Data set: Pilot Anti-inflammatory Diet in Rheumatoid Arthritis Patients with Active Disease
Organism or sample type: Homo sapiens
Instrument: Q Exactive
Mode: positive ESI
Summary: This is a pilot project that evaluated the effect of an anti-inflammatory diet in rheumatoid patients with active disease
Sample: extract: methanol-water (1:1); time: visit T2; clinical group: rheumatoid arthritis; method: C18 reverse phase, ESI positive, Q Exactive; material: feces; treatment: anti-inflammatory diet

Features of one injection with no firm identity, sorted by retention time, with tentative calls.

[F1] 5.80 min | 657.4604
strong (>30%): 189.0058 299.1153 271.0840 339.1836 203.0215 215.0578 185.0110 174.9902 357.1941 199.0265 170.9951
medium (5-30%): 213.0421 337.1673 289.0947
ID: Tentative formulas, best first: C35H66N2O7P+ 0.58. If right, neutral C35H65N2O7P, [M+H]+. Under C35H66N2O7P+: assigned ions: 357.1941 C17H30N2O4P+, 339.1836 C17H28N2O3P+, 337.1673 C17H26N2O3P+, 299.1153 C13H20N2O4P+, 289.0947 C11H18N2O5P+, 271.0840 C11H16N2O4P+, 215.0578 C8H12N2O3P+, 213.0421 C8H10N2O3P+, 203.0215 C6H8N2O4P+, 199.0265 C7H8N2O3P+, 189.0058 C5H6N2O4P+, 185.0110 C6H6N2O3P+, 174.9902 C4H4N2O4P+, 170.9951 C5H4N2O3P+.

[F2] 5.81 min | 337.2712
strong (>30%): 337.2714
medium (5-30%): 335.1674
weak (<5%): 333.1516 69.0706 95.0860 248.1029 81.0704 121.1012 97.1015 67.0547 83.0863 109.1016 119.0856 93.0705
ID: By mass alone: 121.1012 C9H13+, 119.0856 C9H11+, 109.1016 C8H13+, 97.1015 C7H13+, 95.0860 C7H11+, 93.0705 C7H9+, 83.0863 C6H11+, 81.0704 C6H9+, 69.0706 C5H9+, 67.0547 C5H7+.

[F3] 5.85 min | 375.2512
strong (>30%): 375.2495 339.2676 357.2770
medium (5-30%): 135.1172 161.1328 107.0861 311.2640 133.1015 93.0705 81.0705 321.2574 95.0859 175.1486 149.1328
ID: By mass alone: 161.1328 C12H17+, 149.1328 C11H17+, 135.1172 C10H15+, 133.1015 C10H13+, 107.0861 C8H11+, 95.0859 C7H11+, 93.0705 C7H9+, 81.0705 C6H9+.

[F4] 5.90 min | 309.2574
strong (>30%): 309.2576 [C23H33+ precursor] 215.1795 [C16H23+]
medium (5-30%): 201.1640 [C15H21+] 147.1169 [C11H15+] 107.0859 [C8H11+] 161.1325 [C12H17+] 149.1326 [C11H17+] 213.1639 [C16H21+] 95.0860 [C7H11+] 81.0705 [C6H9+] 145.1012 [C11H13+] 199.1483 [C15H19+] 159.1171 [C12H15+] 105.0703 [C8H9+]
ID: Ion formula probably C23H33+. Confidence 0.78.

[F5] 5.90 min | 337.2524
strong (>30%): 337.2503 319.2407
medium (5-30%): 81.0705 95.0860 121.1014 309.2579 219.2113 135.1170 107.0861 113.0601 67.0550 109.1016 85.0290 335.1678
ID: Neutral losses: CO to 309.2579. By mass alone: 135.1170 C10H15+, 121.1014 C9H13+, 113.0601 C6H9O2+, 109.1016 C8H13+, 107.0861 C8H11+, 95.0860 C7H11+, 85.0290 C4H5O2+, 81.0705 C6H9+, 67.0550 C5H7+.

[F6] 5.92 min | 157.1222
strong (>30%): 115.9644 69.0706 [C5H9+] 97.1017 [C7H13+] 139.1118 [C9H15O+] 121.1014 [C9H13+] 74.9382 81.0705 [C6H9+] 133.9748
medium (5-30%): 55.0551 [C4H7+] 93.0704 [C7H9+] 95.0861 [C7H11+] 97.0653 [C6H9O+] 92.9486 111.1173 [C8H15+]
ID: C9H17O2+; most likely C9H16O2 as [M+H]+. No structure assigned. Confidence 0.90.
Chance of each structure for C9H16O2 [M+H]+: Delta-nonalactone, CCCCC1CCCC(=O)O1 (10%); Allyl hexanoate, C=CCOC(=O)CCCCC (8%); Hept-trans-2-en-1-yl acetate, CCCCC=CCOC(C)=O (6%); 8-ethyloxocan-2-one, CCC1CCCCCC(=O)O1 (6%); -Nonanolactone, CCCCCC1CCC(=O)O1 (5%); something else (65%)

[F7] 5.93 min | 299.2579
strong (>30%): 57.0707 [C4H9+] 141.1275 [C9H17O+] 71.0862 [C5H11+] 81.0705 [C6H9+] 97.1017 [C7H13+] 83.0863 [C6H11+] 95.0861 [C7H11+] 69.0705 [C5H9+] 109.1015 [C8H13+] 67.0550 [C5H7+] 123.1171 [C9H15+] 111.1173 [C8H15+] 107.0858 [C8H11+] 245.2258
ID: C18H35O3+; most likely C18H34O3 as [M+H]+. No structure assigned. Confidence 0.83.
Chance of each structure for C18H34O3 [M+H]+: 9-Oxooctadecanoic acid, CCCCCCCCCC(=O)CCCCCCCC(=O)O (30%); 10-Oxooctadecanoic acid, CCCCCCCCC(=O)CCCCCCCCC(=O)O (5%); FA 18:1+1O, CCCCCCCCC1OC1CCCCCCCC(=O)O (4%); something else (61%)

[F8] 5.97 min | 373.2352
strong (>30%): 373.2351 [C21H34NaO4+ precursor] 309.2576 355.2629 215.1800 [C16H23+]
medium (5-30%): 337.2534 107.0865 [C8H11+] 95.0865 [C7H11+] 93.0708 [C7H9+] 319.2439 147.1178 [C11H15+] 161.1335 [C12H17+] 133.1017 [C10H13+] 261.1856 [C17H25O2+] 125.0213 [C4H6NaO3+]
ID: Ion formula probably C21H34NaO4+. This scan alone may not settle the call. Confidence 0.69.
Chance of each structure for C21H34O4 [M+Na]+: Tetrahydrocorticosterone, CC12CC(O)C3C(CCC4CC(O)CCC43C)C1CCC2C(=O)CO (20%); something else (80%)

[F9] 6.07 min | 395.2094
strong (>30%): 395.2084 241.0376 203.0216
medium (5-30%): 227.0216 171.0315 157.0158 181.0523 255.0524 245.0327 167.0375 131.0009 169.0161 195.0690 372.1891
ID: Reads as metal adduct ion. Confidence 0.73.

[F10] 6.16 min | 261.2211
strong (>30%): 261.2215 [C18H29O+ precursor] 243.2108 [C18H27+]
medium (5-30%): 121.1015 [C9H13+] 135.1169 [C10H15+] 81.0706 [C6H9+] 107.0860 [C8H11+] 95.0860 [C7H11+] 93.0705 [C7H9+] 149.1325 [C11H17+] 145.1010 [C11H13+] 67.0550 [C5H7+] 109.1017 [C8H13+] 173.1329 [C13H17+] 159.1169 [C12H15+]
ID: A weak lead: FA 18:3, C18H30O2, [M+H-H2O]+. Confidence 0.54.

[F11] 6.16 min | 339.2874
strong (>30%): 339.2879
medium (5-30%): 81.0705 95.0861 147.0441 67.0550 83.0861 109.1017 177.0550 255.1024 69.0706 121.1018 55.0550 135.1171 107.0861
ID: By mass alone: 135.1171 C10H15+, 121.1018 C9H13+, 109.1017 C8H13+, 107.0861 C8H11+, 95.0861 C7H11+, 83.0861 C6H11+, 81.0705 C6H9+, 69.0706 C5H9+, 67.0550 C5H7+.

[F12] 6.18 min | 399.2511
strong (>30%): 399.2509 [C23H36NaO4+ precursor]
medium (5-30%): 125.0213 [C4H6NaO3+] 121.1012 [C9H13+] 161.1338 [C12H17+] 255.2114 [C19H27+] 95.0864 [C7H11+] 113.0598 [C6H9O2+] 149.1330 [C11H17+] 107.0855 [C8H11+] 234.9577 81.0703 [C6H9+] 305.7568 156.0541 [C9H9NaO+•]
weak (<5%): 57.0706 [C4H9+]
ID: Ion formula probably C23H36NaO4+. Another ion of the same compound would help confirm this. Confidence 0.55.

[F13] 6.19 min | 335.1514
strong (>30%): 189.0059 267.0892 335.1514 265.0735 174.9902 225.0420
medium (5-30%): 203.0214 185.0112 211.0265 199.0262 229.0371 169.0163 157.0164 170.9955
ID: Reads as metal adduct ion. Confidence 0.57.

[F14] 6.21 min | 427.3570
strong (>30%): 165.0912 [C10H13O2+] 203.1067 [C13H15O2+]
medium (5-30%): 427.3584 [C29H47O2+ precursor] 69.0707 [C5H9+] 189.0913 [C12H13O2+] 205.1234 [C13H17O2+] 217.1230 [C14H17O2+] 97.1016 [C7H13+] 83.0862 [C6H11+] 120.0810 71.0861 [C5H11+] 57.0707 [C4H9+]
weak (<5%): 95.0860 [C7H11+] 81.0706 [C6H9+]
ID: C29H47O2+; most likely C29H46O2 as [M+H]+. No structure assigned. Likely class: Prenol lipids. Confidence 0.82.
Chance of each structure for C29H46O2 [M+H]+: CC(C)=CCCC(C)=CCCC(C)CCCC1(C)CCc2c(C)c(O)c(C)c(C)c2O1 (49%); something else (51%)

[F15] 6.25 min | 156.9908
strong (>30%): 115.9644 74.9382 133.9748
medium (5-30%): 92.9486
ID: Reads as inorganic or metal-containing ion. Confidence 0.80.

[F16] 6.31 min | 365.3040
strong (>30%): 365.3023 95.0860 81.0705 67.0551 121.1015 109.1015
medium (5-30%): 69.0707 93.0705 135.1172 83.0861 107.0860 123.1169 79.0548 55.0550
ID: By mass alone: 135.1172 C10H15+, 123.1169 C9H15+, 121.1015 C9H13+, 109.1015 C8H13+, 107.0860 C8H11+, 95.0860 C7H11+, 93.0705 C7H9+, 83.0861 C6H11+, 81.0705 C6H9+, 79.0548 C6H7+.

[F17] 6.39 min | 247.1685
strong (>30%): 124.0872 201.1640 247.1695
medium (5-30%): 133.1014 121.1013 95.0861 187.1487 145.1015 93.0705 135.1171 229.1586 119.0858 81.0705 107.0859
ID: Possibly a dimer of the ion at 124.0872. Neutral losses: CH2O2 to 201.1640, C2H4O2 to 187.1487. By mass alone: 145.1015 C11H13+, 135.1171 C10H15+, 133.1014 C10H13+, 124.0872 C6H10N3+, 121.1013 C9H13+, 119.0858 C9H11+, 107.0859 C8H11+, 95.0861 C7H11+, 93.0705 C7H9+, 81.0705 C6H9+.

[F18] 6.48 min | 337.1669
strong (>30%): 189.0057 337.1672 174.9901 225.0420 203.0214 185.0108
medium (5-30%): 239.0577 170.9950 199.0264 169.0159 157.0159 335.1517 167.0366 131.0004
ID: Reads as metal adduct ion. Confidence 0.88.

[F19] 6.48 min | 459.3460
strong (>30%): 165.0912 [C10H13O2+]
medium (5-30%): 441.3362 [C29H45O3+] 177.0913 [C11H13O2+] 149.0968 [C10H13O+] 203.1080 [C13H15O2+] 81.0705 [C6H9+] 69.0708 [C5H9+] 459.3508 [C29H47O4+ precursor] 205.1229 [C13H17O2+] 83.0863 [C6H11+] 97.1018 [C7H13+] 413.3447 163.1121 [C11H15O+] 158.9042
ID: C29H47O4+; most likely C29H46O4 as [M+H]+. No structure assigned. Confidence 0.83.
Chance of each structure for C29H46O4 [M+H]+: CC(=CCCC(C)CCCC(C)CCCC1(C)CCc2c(C)c(O)c(C)c(C)c2O1)C(=O)O (in silico) (9%); Cc1c(C)c2c(c(C=O)c1O)CCC(C)(C(=O)CCC(C)CCCC(C)CCCC(C)C)O2 (7%); Cc1c(C)c2c(c(C)c1OCCCCC(=O)O)CCC(C)(C=CCC(C)CCCC(C)C)O2 (4%); something else (80%)

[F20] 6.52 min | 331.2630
strong (>30%): 331.2633 [C22H35O2+ precursor]
medium (5-30%): 95.0861 [C7H11+] 81.0705 [C6H9+] 133.1014 [C10H13+] 161.1326 [C12H17+] 121.1015 [C9H13+] 119.0859 [C9H11+] 147.1169 [C11H15+] 109.1016 [C8H13+] 175.1483 [C13H19+] 135.1170 [C10H15+] 67.0550 [C5H7+] 93.0704 [C7H9+] 107.0860 [C8H11+]
ID: A weak lead: FA 22:4;O, C22H36O3, [M+H-H2O]+. Confidence 0.84.

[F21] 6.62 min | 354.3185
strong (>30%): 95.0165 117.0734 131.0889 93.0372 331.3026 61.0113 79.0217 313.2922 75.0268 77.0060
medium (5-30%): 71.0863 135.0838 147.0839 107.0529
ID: By mass alone: 71.0863 C5H11+.

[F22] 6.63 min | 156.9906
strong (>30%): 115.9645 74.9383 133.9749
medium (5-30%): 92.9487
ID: Reads as inorganic or metal-containing ion. Confidence 0.80.

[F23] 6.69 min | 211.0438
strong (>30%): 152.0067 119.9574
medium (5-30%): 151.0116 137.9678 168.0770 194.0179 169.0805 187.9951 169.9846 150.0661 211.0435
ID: Tentative formulas, best first: C6H16BrN2O+ 0.17.

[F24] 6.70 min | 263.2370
strong (>30%): 95.0861 [C7H11+] 81.0706 [C6H9+] 263.2372 [C18H31O+ precursor] 109.1015 [C8H13+] 245.2262 [C18H29+] 67.0550 [C5H7+]
medium (5-30%): 69.0706 [C5H9+] 123.1173 [C9H15+] 83.0861 [C6H11+] 97.1018 [C7H13+] 149.1324 [C11H17+] 107.0859 [C8H11+] 121.1015 [C9H13+] 119.0860 [C9H11+]
ID: Ion formula C18H31O+; adduct and structure open. Confidence 1.00.

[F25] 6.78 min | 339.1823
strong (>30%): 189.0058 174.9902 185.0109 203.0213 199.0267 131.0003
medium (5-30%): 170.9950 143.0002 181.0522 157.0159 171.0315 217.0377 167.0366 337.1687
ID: Reads as metal adduct ion. Confidence 0.66.

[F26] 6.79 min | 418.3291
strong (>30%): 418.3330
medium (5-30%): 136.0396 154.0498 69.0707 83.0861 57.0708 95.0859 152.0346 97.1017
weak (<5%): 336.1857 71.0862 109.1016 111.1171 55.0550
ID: By mass alone: 111.1171 C8H15+, 109.1016 C8H13+, 97.1017 C7H13+, 95.0859 C7H11+, 83.0861 C6H11+, 71.0862 C5H11+, 69.0707 C5H9+.

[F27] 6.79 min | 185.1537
strong (>30%): 69.0706 [C5H9+] 149.1326 [C11H17+] 83.0862 [C6H11+] 107.0860 [C8H11+] 93.0705 [C7H9+] 55.0551 [C4H7+] 167.1433 [C11H19O+] 121.1014 [C9H13+] 97.0653 [C6H9O+]
medium (5-30%): 81.0706 [C6H9+] 57.0707 [C4H9+] 95.0861 [C7H11+] 97.1017 [C7H13+] 120.9652
ID: Likely delta-Undecalactone, CCCCCCC1CCCC(=O)O1 or a close isomer (C11H20O2, [M+H]+). Confidence 0.79.
Chance of each structure: delta-Undecalactone, CCCCCCC1CCCC(=O)O1 as [M+H]+ (16%); 11-hydroxyundecanoic acid, O=C(O)CCCCCCCCCCO as [M+H-H2O]+ (6%); CCCCCCC1(C)CCC(=O)O1 as [M+H]+ (4%); something else (74%)

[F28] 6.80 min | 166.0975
strong (>30%): 124.0872 [C6H10N3+] 115.9644 166.0976 [C8H12N3O+ precursor]
medium (5-30%): 116.9723 133.9748 125.0713 [C6H9N2O+] 84.0450 [C4H6NO+]
ID: C8H12N3O+; most likely C8H11N3O as [M+H]+. No structure assigned. This scan alone may not settle the call. Confidence 0.88.

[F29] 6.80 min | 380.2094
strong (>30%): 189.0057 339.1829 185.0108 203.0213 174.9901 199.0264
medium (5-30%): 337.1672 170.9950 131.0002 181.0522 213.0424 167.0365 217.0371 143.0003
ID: Reads as metal adduct ion. Confidence 0.87.
